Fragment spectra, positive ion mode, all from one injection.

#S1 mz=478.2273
85.029	17	C4H5O2+
87.045	18	C4H7O2+
97.029	29	C5H5O2+
107.049	47	C7H7O+
115.039	43	C5H7O3+
123.044	8	C7H7O2+
127.041	8
133.050	32	C5H9O4+
149.060	19	C9H9O2+
149.096	32
173.096	8	C12H13O+
184.073	10
185.081	23	C9H13O4+
203.070	8	C12H11O3+
209.080	11	C11H13O4+
251.125	100
252.129	9
315.190	7
The ion is C21H36NO11+. Estimated probability 0.96. Retention time: 118 s.

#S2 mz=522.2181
85.029	51	C4H5O2+
97.030	17
99.044	13	C5H7O2+
103.041	66
109.030	14
127.041	100
145.051	54
163.060	37	C6H11O5+
181.089	47	C13H11N+•
195.105	26	C14H13N+•
199.096	30	C10H15O4+
209.084	11	C14H11NO+•
223.100	11	C15H13NO+•
261.112	8	C15H17O4+
265.111	12	C17H15NO2+•
267.120	7
289.108	18
307.120	14
The ion is C22H36NO13+. Estimated probability 0.99. Retention time: 119 s.

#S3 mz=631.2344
81.034	3	C5H5O+
95.050	2	C6H7O+
95.087	2
123.044	3	C7H7O2+
125.060	2	C7H9O2+
137.060	3	C8H9O2+
149.059	4	C9H9O2+
151.039	37	C8H7O3+
152.042	3
167.073	2
169.049	5	C8H9O4+
177.055	20	C10H9O3+
181.049	12	C9H9O4+
184.073	6	C9H12O4+•
273.113	3	C16H17O4+
301.107	5	C17H17O5+
439.173	3	C23H28NaO7+
631.235	100	C30H40NaO13+ (precursor)
[M+Na]+ of C30H40O13; a weak lead is O=C(CCc1ccc(O)cc1)CC(CCc1ccc(O)cc1)OC1OCC(O)C(OC2OC(CO)C(O)C(O)C2O)C1O or something close to it. Another ion of the same compound would help confirm this. Estimated probability 0.52. Retention time: 173 s.

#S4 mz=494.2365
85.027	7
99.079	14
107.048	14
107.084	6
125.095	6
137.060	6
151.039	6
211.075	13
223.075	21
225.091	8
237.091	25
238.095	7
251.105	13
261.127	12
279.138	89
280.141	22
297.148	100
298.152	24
Ion C25H36NO9+, likely [M+NH4]+ of C25H32O9; structure open. Retention time: 182 s.

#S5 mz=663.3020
79.055	5	C6H7+
81.034	9	C5H5O+
83.050	6	C5H7O+
91.055	9	C7H7+
93.070	43	C7H9+
95.049	9	C6H7O+
97.029	5	C5H5O2+
121.065	78	C8H9O+
122.068	7
133.065	5	C9H9O+
137.060	16	C8H9O2+
139.075	100	C8H11O2+
140.079	10
157.086	11	C8H13O3+
163.075	7	C10H11O2+
181.049	10	C9H9O4+
283.119	5	C14H19O6+
301.128	13	C14H21O7+
Ion C34H47O13+, likely [M+H]+ of C34H46O13; structure open. Estimated probability 0.78. Retention time: 193 s.

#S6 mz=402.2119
81.070	32	C6H9+
83.086	97	C6H11+
93.070	29	C7H9+
95.086	38	C7H11+
97.102	62	C7H13+
99.044	33	C5H7O2+
107.086	51	C8H11+
109.065	26	C7H9O+
109.102	39	C8H13+
111.081	62	C7H11O+
123.081	30
125.096	100
153.091	40
167.070	40	C9H11O3+
175.097	54	C8H15O4+
189.112	65	C9H17O4+
213.115	31	C14H15NO+•
227.127	41	C12H19O4+
Ion formula probably C19H32NO8+. Estimated probability 0.87. Retention time: 232 s.
Ranked candidates for C19H28O8 [M+NH4]+: Artesunate, CC1CCC2C(C)C(OC(=O)CCC(=O)O)OC3OC4(C)CCC1C32OO4, p=0.10; something else, p=0.90

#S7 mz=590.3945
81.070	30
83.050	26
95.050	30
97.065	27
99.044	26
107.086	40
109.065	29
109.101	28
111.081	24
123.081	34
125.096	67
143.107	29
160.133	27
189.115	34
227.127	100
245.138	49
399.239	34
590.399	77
Low-mass fragments fit 160.133 C8H18NO2+, 143.107 C8H15O2+, 111.081 C7H11O+, 109.101 C8H13+, 109.065 C7H9O+, 107.086 C8H11+, 99.044 C5H7O2+, 97.065 C6H9O+, 95.050 C6H7O+, 83.050 C5H7O+, 81.070 C6H9+. Candidate ion formulas, none certain: C36H52N3O4+ (score 0.32, explains 100%). Retention time: 240 s.

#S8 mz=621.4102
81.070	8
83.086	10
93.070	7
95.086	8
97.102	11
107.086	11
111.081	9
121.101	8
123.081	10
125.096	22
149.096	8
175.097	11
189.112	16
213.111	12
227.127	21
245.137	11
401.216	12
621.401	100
Low-mass fragments fit 111.081 C7H11O+, 107.086 C8H11+, 97.102 C7H13+, 95.086 C7H11+, 93.070 C7H9+, 83.086 C6H11+, 81.070 C6H9+. Candidate ion formulas, none certain: C34H57N2O8+ (score 0.46, explains 100%). Retention time: 252 s.

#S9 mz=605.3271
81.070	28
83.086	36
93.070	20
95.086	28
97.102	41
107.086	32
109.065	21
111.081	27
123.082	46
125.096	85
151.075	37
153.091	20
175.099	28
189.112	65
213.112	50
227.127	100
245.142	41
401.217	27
Low-mass fragments fit 111.081 C7H11O+, 109.065 C7H9O+, 107.086 C8H11+, 97.102 C7H13+, 95.086 C7H11+, 93.070 C7H9+, 83.086 C6H11+, 81.070 C6H9+. Candidate ion formulas, none certain: C28H49N2O12+ (score 0.32, explains 91%). Retention time: 257 s.

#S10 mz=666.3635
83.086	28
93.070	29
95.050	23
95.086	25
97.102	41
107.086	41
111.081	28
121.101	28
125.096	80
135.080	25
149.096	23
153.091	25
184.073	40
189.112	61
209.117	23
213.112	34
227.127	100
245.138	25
Low-mass fragments fit 111.081 C7H11O+, 107.086 C8H11+, 97.102 C7H13+, 95.086 C7H11+, 95.050 C6H7O+, 93.070 C7H9+, 83.086 C6H11+. Candidate ion formulas, none certain: C38H52NO9+ (score 0.44, explains 100%). Retention time: 262 s.

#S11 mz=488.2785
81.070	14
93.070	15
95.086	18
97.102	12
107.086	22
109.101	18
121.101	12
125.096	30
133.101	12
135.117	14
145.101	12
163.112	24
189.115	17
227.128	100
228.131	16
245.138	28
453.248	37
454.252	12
Low-mass fragments fit 163.112 C11H15O+, 145.101 C11H13+, 135.117 C10H15+, 109.101 C8H13+, 107.086 C8H11+, 97.102 C7H13+, 95.086 C7H11+, 93.070 C7H9+, 81.070 C6H9+. Retention time: 271 s.

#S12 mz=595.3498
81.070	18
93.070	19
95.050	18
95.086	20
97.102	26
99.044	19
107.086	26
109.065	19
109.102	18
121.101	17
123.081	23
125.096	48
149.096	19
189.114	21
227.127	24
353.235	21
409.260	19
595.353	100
Low-mass fragments fit 109.102 C8H13+, 109.065 C7H9O+, 107.086 C8H11+, 99.044 C5H7O2+, 97.102 C7H13+, 95.086 C7H11+, 95.050 C6H7O+, 93.070 C7H9+, 81.070 C6H9+. Retention time: 271 s.

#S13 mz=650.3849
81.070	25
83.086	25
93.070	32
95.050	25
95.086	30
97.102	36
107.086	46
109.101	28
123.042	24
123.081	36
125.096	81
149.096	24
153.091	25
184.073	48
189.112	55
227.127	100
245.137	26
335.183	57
Low-mass fragments fit 109.101 C8H13+, 107.086 C8H11+, 97.102 C7H13+, 95.086 C7H11+, 95.050 C6H7O+, 93.070 C7H9+, 83.086 C6H11+, 81.070 C6H9+. Retention time: 279 s.

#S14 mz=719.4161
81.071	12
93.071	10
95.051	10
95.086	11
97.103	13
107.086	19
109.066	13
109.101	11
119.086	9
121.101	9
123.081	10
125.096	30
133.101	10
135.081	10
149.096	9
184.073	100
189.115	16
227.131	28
Low-mass fragments fit 119.086 C9H11+, 109.101 C8H13+, 107.086 C8H11+, 95.086 C7H11+, 81.071 C6H9+. Retention time: 283 s.

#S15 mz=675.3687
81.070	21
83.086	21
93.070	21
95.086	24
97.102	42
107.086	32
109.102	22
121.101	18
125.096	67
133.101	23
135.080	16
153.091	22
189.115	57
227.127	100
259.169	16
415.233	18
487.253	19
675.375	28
Low-mass fragments fit 109.102 C8H13+, 107.086 C8H11+, 97.102 C7H13+, 95.086 C7H11+, 93.070 C7H9+, 83.086 C6H11+, 81.070 C6H9+. Candidate ion formulas, none certain: C32H55N2O13+ (score 0.15, explains 96%). Retention time: 285 s.

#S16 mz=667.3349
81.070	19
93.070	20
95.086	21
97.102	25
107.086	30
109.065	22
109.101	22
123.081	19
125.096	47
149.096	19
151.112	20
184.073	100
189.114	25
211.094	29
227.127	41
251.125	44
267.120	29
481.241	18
Low-mass fragments fit 151.112 C10H15O+, 109.101 C8H13+, 109.065 C7H9O+, 107.086 C8H11+, 97.102 C7H13+, 95.086 C7H11+, 93.070 C7H9+, 81.070 C6H9+. Retention time: 285 s.

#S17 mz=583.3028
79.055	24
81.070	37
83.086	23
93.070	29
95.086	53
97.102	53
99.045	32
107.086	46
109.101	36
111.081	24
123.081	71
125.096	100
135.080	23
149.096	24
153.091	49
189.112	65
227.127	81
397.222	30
Candidate ion formulas, none certain: C30H48O9P+ (score 0.63, explains 100%). If C30H48O9P+: assigned ions: 227.127 C12H19O4+, 189.112 C9H17O4+, 111.081 C7H11O+, 109.101 C8H13+, 107.086 C8H11+, 99.045 C5H7O2+, 97.102 C7H13+, 95.086 C7H11+, 93.070 C7H9+, 83.086 C6H11+, 81.070 C6H9+, 79.055 C6H7+. Retention time: 289 s.

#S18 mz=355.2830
81.070	89	C6H9+
83.086	33	C6H11+
93.070	31	C7H9+
95.086	100	C7H11+
97.102	30	C7H13+
107.086	38	C8H11+
109.101	71	C8H13+
121.101	45
123.117	36	C9H15+
133.101	31
135.117	27	C10H15+
147.117	24	C11H15+
149.132	25	C11H17+
161.132	25	C12H17+
163.148	23	C12H19+
245.226	52	C18H29+
263.237	61	C18H31O+
337.273	29	C21H37O3+
Ion C21H39O4+, likely [M+H]+ of C21H38O4; structure open. Estimated probability 0.94. Retention time: 303 s.

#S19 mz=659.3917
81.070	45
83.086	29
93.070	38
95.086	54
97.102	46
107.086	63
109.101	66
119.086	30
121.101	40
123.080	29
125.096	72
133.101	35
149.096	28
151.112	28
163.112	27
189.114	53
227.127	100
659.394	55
Low-mass fragments fit 163.112 C11H15O+, 151.112 C10H15O+, 119.086 C9H11+, 109.101 C8H13+, 107.086 C8H11+, 97.102 C7H13+, 95.086 C7H11+, 93.070 C7H9+, 83.086 C6H11+, 81.070 C6H9+. Candidate ion formulas, none certain: C41H55O7+ (score 0.17, explains 94%). Retention time: 307 s.

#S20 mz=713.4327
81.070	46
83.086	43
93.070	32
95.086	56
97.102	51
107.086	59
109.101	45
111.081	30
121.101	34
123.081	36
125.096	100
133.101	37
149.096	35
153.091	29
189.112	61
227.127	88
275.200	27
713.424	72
Low-mass fragments fit 111.081 C7H11O+, 109.101 C8H13+, 107.086 C8H11+, 97.102 C7H13+, 95.086 C7H11+, 93.070 C7H9+, 83.086 C6H11+, 81.070 C6H9+. Candidate ion formulas, none certain: C34H65O15+ (score 0.38, explains 100%). Retention time: 312 s.

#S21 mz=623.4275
81.070	33	C6H9+
83.086	27	C6H11+
87.045	26	C4H7O2+
89.060	88
93.070	34	C7H9+
95.086	55	C7H11+
97.102	27	C7H13+
105.070	26	C8H9+
107.086	46	C8H11+
109.101	46	C8H13+
119.086	32	C9H11+
121.065	33	C8H9O+
121.101	26
125.096	37
133.087	51
137.132	34	C10H17+
227.129	40
623.433	100	C39H59O6+ (precursor)
Ion formula probably C39H59O6+. This scan alone may not settle the call. Estimated probability 0.68. Retention time: 314 s.

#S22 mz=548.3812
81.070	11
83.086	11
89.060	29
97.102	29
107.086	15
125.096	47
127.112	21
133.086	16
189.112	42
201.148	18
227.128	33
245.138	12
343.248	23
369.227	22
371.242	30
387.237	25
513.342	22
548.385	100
Low-mass fragments fit 127.112 C8H15O+, 107.086 C8H11+, 97.102 C7H13+, 89.060 C4H9O2+, 83.086 C6H11+, 81.070 C6H9+. Retention time: 323 s.

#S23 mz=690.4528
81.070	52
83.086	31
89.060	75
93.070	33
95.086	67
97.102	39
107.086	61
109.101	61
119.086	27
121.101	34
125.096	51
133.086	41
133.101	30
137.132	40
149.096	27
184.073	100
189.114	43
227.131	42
Low-mass fragments fit 137.132 C10H17+, 119.086 C9H11+, 109.101 C8H13+, 107.086 C8H11+, 97.102 C7H13+, 95.086 C7H11+, 93.070 C7H9+, 89.060 C4H9O2+, 83.086 C6H11+, 81.070 C6H9+. Retention time: 324 s.

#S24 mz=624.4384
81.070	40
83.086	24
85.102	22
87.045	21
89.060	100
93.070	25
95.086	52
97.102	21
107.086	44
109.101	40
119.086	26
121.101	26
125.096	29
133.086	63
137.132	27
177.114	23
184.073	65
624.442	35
Low-mass fragments fit 137.132 C10H17+, 119.086 C9H11+, 109.101 C8H13+, 107.086 C8H11+, 97.102 C7H13+, 95.086 C7H11+, 93.070 C7H9+, 89.060 C4H9O2+, 87.045 C4H7O2+, 85.102 C6H13+, 83.086 C6H11+, 81.070 C6H9+. Retention time: 325 s.

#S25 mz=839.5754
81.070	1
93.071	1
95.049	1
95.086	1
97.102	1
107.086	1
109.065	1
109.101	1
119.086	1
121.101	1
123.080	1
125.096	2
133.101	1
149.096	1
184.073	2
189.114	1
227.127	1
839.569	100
Low-mass fragments fit 119.086 C9H11+, 109.101 C8H13+, 109.065 C7H9O+, 107.086 C8H11+, 95.086 C7H11+, 95.049 C6H7O+, 81.070 C6H9+. Retention time: 326 s.

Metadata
Source given for the study: drinking fountain
Mass spectrometer: Q Exactive
Preparation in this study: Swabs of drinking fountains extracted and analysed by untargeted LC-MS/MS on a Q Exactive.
Material: drinking fountain swab
Setting: public drinking fountain
Data set: Wide MS Course Human Habitat Group 5
Tags: Metabolomics, Meta-metabolimcs
